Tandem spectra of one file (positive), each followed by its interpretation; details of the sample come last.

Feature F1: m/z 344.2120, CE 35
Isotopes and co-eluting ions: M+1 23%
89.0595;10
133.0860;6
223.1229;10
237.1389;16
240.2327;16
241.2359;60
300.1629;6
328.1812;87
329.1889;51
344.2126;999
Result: Tentative composition C23H26N3+. Retention 2.6 min.
Peak assignments: 223.1229 = C15H15N2+ | 237.1389 = C16H17N2+ | 328.1812 = C22H22N3+ | 329.1889 = C22H23N3+• | 344.2126 = C23H26N3+ (precursor)
Structure candidates for C23H25N3 [M+H]+, most likely first: Methyl violet 2B free base, CN(C)c1ccc(C(=C2C=CC(=N)C=C2)c2ccc(N(C)C)cc2)cc1 (0.36) | CN=C1C=CC(=C(c2ccc(NC)cc2)c2ccc(N(C)C)cc2)C=C1 (0.10) | CC1=CC(=C(c2ccc(N(C)C)cc2)c2ccc(N)c(C)c2)C=CC1=N (in silico) (0.03) | none of these (0.51)

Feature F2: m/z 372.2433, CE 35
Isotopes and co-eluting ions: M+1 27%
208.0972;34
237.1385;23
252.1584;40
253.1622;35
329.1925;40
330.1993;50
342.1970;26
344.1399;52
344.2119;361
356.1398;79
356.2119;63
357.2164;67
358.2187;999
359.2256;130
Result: The ion is C25H30N3+. This scan alone may not settle the call. Some main peaks are unassigned, so the spectrum may be mixed. Retention 2.6 min.

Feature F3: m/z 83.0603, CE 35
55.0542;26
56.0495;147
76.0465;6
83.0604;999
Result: C4H7N2+; most likely C4H6N2 as [M+H]+. No structure assigned. Retention 2.6 min.
Peak assignments: 56.0495 = C3H6N+ | 83.0604 = C4H7N2+ (precursor)
Structure candidates for C4H6N2 [M+H]+, most likely first: Fomepizole, Cc1cn[nH]c1 (0.17) | 1-Methylimidazole, Cn1ccnc1 (0.07) | 2-Methylimidazole, Cc1ncc[nH]1 (0.06) | none of these (0.70)

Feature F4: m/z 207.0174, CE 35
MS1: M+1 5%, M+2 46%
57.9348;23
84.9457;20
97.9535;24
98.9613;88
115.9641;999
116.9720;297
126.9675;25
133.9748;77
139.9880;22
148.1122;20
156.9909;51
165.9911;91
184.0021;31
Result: Reads as inorganic or metal-containing ion. Retention 2.6 min.

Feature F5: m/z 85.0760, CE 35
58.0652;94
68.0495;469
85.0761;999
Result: C4H9N2+; most likely C4H8N2 as [M+H]+. No structure assigned. Retention 2.6 min.
Peak assignments: 58.0652 = C3H8N+ | 68.0495 = C4H6N+ | 85.0761 = C4H9N2+ (precursor)
Structure candidates for C4H8N2 [M+H]+, most likely first: 4-aminobutanenitrile, N#CCCCN (0.17) | 3,4-dihydro-2H-pyrrol-5-amine, NC1=NCCC1 (0.04) | none of these (0.79)

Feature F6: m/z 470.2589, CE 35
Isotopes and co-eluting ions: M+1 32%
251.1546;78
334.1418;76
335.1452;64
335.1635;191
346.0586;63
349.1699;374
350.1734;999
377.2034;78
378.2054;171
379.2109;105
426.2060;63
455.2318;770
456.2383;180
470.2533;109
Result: The ion is C33H32N3+. This scan alone may not settle the call. Retention 2.6 min.

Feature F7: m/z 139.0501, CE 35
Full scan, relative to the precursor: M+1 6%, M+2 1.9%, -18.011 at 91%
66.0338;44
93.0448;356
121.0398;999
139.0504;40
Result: Tentatively Urocanic acid, O=C(O)C=Cc1cnc[nH]1 (C6H6N2O2, [M+H]+). Retention 2.6 min.
Peak assignments: 66.0338 = C4H4N+ | 93.0448 = C5H5N2+ | 121.0398 = C6H5N2O+ | 139.0504 = C6H7N2O2+ (precursor)
Structure candidates for C6H6N2O2 [M+H]+, most likely first: Urocanic acid, O=C(O)C=Cc1cnc[nH]1 (0.62) | none of these (0.38)

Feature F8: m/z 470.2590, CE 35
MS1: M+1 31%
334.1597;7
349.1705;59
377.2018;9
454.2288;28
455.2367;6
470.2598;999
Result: [M]+ of C33H32N3; a weak lead is victoria blue B, CN(C)c1ccc(C(=C2C=CC(=[N+](C)C)C=C2)c2ccc(Nc3ccccc3)c3ccccc23)cc1 or something close to it. Retention 2.6 min.
Peak assignments: 334.1597 = C25H20N+ | 349.1705 = C25H21N2+ | 377.2018 = C27H25N2+ | 454.2288 = C32H28N3+ | 455.2367 = C32H29N3+• | 470.2598 = C33H32N3+ (precursor)
Structure candidates for C33H32N3 [M]+, most likely first: victoria blue B, CN(C)c1ccc(C(=C2C=CC(=[N+](C)C)C=C2)c2ccc(Nc3ccccc3)c3ccccc23)cc1 (0.44) | none of these (0.56)

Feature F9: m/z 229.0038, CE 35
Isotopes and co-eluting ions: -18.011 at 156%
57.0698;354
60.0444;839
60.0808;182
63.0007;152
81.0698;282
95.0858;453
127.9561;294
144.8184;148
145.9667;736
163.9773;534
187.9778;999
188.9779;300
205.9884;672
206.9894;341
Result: Reads as inorganic or metal-containing ion. This scan alone may not settle the call. Retention 2.6 min.

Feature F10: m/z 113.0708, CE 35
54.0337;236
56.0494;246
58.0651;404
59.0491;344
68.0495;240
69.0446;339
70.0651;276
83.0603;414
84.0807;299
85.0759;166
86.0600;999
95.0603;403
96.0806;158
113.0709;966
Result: C5H9N2O+; most likely C5H8N2O as [M+H]+. No structure assigned. The spectrum may be mixed. Retention 2.6 min.
Peak assignments: 54.0337 = C3H4N+ | 56.0494 = C3H6N+ | 58.0651 = C3H8N+ | 59.0491 = C3H7O+ | 68.0495 = C4H6N+ | 69.0446 = C3H5N2+ | 70.0651 = C4H8N+ | 83.0603 = C4H7N2+ | 85.0759 = C4H9N2+ | 86.0600 = C4H8NO+ | 95.0603 = C5H7N2+ | 113.0709 = C5H9N2O+ (precursor)

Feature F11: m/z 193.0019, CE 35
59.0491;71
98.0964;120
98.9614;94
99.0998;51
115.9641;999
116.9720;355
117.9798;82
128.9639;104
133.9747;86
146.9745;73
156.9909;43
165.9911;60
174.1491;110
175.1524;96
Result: Reads as nickel adduct ion (NiC6H7N4+). Retention 2.6 min.

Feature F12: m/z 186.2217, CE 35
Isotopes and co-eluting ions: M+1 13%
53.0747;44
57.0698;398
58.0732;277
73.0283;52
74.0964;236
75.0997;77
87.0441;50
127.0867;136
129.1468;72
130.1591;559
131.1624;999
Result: The ion is C12H28N+. Some main peaks are unassigned, so the spectrum may be mixed. Retention 2.6 min.

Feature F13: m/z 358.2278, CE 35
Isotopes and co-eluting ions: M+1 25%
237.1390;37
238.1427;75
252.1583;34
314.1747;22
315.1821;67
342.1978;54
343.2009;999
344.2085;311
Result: Tentative composition C24H28N3+. Retention 2.6 min.

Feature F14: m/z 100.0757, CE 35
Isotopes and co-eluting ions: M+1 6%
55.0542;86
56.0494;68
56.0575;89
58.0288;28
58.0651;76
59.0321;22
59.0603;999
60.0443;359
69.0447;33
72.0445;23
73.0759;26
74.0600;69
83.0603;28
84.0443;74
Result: The ion is C5H10NO+. Some main peaks are unassigned, so the spectrum may be mixed. Retention 2.6 min.

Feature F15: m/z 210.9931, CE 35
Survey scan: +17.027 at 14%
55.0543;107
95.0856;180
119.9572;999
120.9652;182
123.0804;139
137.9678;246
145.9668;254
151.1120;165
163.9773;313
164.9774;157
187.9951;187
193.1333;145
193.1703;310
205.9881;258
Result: Reads as inorganic or metal-containing ion. Retention 2.6 min.

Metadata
Organism: Homo sapiens
MS platform: Thermo Orbitrap Fusion Lumos Tribrid
Method: HILIC positive mode
Clinical group: leukemia
Material: pre-infusion CD19 CAR-T cells
Run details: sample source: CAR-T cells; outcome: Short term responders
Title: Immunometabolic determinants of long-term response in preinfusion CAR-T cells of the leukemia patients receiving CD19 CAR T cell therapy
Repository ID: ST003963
